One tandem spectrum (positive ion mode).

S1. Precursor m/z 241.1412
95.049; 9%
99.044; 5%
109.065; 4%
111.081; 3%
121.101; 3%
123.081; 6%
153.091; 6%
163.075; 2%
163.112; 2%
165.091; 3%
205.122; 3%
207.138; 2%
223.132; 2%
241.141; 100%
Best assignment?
C11H22NaO4+; most likely C11H22O4 as [M+Na]+. No structure assigned. This ion alone may not settle the call. (p = 0.79). Retention 132 s.
Assigned peaks: m/z 95.049 C6H7O+ | m/z 99.044 C5H7O2+ | m/z 109.065 C7H9O+ | m/z 111.081 C7H11O+ | m/z 121.101 C9H13+ | m/z 123.081 C8H11O+ | m/z 153.091 C9H13O2+ | m/z 163.112 C11H15O+ | m/z 241.141 C11H22NaO4+ precursor

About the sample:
Sample origin: Homo sapiens
MS platform: Q Exactive
This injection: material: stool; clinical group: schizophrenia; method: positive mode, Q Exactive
Dataset: Schizophrenia and aging study
